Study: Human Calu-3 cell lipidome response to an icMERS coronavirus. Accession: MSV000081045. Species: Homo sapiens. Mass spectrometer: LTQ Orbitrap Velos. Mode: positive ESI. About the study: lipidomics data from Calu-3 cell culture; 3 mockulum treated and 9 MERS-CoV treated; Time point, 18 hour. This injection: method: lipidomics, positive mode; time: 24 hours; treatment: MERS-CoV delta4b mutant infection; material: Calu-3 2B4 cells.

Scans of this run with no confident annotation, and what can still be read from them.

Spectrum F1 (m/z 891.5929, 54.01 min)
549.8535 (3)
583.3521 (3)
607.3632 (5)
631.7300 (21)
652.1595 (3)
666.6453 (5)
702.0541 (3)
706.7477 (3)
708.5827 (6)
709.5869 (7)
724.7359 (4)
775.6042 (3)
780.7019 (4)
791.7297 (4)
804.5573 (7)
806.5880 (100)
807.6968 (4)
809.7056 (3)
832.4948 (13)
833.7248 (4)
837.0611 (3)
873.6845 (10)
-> Tentatively the lipid PI 38:2 (C47H87O13P, [M+H]+). This ion alone may not settle the call.
Peak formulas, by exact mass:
  709.5869: C43H82O5P+ (C4H6O8 lost)
  806.5880: C47H82O10+•

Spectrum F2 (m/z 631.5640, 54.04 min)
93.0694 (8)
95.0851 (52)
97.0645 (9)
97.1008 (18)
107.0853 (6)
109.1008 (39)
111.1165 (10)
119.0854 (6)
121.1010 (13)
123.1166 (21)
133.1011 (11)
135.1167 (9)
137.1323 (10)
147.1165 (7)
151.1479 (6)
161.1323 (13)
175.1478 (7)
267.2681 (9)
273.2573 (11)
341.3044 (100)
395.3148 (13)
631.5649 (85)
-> Likely formula C41H76O5 ([M+H-H2O]+, ion C41H75O4+). Class: Glycerolipids.
Peak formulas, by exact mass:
  93.0694: C7H9+
  95.0851: C7H11+
  97.0645: C6H9O+
  97.1008: C7H13+
  107.0853: C8H11+
  109.1008: C8H13+
  111.1165: C8H15+
  119.0854: C9H11+
  121.1010: C9H13+
  123.1166: C9H15+
  133.1011: C10H13+
  135.1167: C10H15+
  137.1323: C10H17+
  147.1165: C11H15+
  151.1479: C11H19+
  161.1323: C12H17+
  175.1478: C13H19+
  267.2681: C18H35O+
  273.2573: C20H33+
  341.3044: C21H41O3+
  395.3148: C24H43O4+
  631.5649: C41H75O4+ (precursor)

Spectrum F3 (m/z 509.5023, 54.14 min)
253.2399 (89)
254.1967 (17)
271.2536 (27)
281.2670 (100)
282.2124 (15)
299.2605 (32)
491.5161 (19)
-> The ion is C32H65N2O2+. A better scan would help confirm this. Some main peaks are unassigned, so the spectrum may be mixed.

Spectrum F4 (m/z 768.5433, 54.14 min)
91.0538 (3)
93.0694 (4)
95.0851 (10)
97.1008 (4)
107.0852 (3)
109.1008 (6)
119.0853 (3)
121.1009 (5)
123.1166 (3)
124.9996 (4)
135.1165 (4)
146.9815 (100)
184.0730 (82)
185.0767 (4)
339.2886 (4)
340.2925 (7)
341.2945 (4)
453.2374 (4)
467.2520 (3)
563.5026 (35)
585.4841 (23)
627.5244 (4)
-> Fragments with one fitting formula: 121.1009 C9H13+, 109.1008 C8H13+, 95.0851 C7H11+.

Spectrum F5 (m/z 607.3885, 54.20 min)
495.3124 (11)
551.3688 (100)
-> Ion formula probably C38H56O4P+. A better scan would help confirm this.

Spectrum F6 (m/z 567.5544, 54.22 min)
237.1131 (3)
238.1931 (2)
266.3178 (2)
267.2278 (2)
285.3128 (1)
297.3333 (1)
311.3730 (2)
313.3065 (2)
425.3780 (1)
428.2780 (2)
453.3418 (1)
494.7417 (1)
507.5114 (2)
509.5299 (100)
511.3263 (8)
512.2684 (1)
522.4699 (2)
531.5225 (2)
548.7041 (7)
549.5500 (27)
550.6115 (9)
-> Reads as inorganic or metal-containing ion. A better scan would help confirm this.

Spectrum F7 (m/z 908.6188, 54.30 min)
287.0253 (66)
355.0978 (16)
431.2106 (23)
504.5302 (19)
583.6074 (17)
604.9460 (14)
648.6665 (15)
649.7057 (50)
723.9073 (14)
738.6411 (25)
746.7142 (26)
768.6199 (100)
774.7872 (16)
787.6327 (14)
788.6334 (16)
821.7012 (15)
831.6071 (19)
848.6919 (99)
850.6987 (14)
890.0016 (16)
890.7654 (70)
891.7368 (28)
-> Ion formula probably C47H91NO13P+.

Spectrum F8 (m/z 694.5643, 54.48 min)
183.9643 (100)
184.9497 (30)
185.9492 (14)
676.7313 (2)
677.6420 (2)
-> Reads as inorganic or metal-containing ion.
